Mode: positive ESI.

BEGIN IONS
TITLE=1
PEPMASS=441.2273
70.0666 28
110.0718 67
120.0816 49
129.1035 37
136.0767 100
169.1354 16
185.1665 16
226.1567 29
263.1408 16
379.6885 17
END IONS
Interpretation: Fragments with one fitting formula: 136.0767 C8H10NO+. No confident formula. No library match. Eluted at 3.6 min.

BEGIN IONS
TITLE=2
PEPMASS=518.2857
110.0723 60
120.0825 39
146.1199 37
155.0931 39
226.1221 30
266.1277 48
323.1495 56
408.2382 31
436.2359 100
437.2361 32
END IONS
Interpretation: No confident formula. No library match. Eluted at 3.6 min.

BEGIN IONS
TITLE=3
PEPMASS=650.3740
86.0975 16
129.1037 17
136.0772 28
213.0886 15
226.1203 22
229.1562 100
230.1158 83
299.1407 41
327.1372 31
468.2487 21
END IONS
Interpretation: Fragments with one fitting formula: 86.0975 C5H12N+. No confident formula. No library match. Eluted at 3.6 min.

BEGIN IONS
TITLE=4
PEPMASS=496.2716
120.0826 66
129.1029 40
141.1035 48
169.0988 49
199.1103 50 C14H15O+
204.1354 45
217.1355 55
227.1052 100 C15H15O2+
326.1748 49
351.2068 42
END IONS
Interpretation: [M+H-H2O]+ of C26H43NO7S; a weak lead is CC(CCC(=O)NCCS(=O)(=O)O)C1CCC2C3C(O)CC4CC(O)CCC4(C)C3CC(=O)C12C or something close to it. This scan alone may not settle the call. Eluted at 3.6 min.

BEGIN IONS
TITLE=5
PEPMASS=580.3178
116.0717 21 C5H10NO2+
120.0818 65
187.1090 21 C8H15N2O3+
247.1452 7 C14H19N2O2+
267.1510 100
268.1542 19
295.1461 96 C23H19+
296.1498 23
394.2157 27 C28H28NO+ (C3H14N4O5 lost)
465.2521 7
END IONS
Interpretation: The ion is C31H42N5O6+. Likely class: Polypeptides. Eluted at 3.6 min.

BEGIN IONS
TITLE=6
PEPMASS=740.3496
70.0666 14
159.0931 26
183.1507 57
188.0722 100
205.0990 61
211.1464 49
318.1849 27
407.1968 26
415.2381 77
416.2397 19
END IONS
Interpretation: No confident formula. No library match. Eluted at 3.6 min.

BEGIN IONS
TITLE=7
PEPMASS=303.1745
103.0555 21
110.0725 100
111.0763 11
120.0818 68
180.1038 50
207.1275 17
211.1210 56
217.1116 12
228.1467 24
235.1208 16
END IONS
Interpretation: No confident formula. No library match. Eluted at 3.6 min.

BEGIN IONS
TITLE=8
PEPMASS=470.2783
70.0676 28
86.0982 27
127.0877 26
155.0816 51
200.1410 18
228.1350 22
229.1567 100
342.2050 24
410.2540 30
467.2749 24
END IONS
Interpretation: Fragments with one fitting formula: 127.0877 C6H11N2O+. No confident formula. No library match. Eluted at 3.6 min.

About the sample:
Species: Mus musculus
Mass spectrometer: impact
Preparation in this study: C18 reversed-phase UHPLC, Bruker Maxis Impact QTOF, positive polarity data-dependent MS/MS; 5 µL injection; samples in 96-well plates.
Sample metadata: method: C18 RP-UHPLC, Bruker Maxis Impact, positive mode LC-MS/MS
Tags: GNPS, Metabolomics, mus musculus
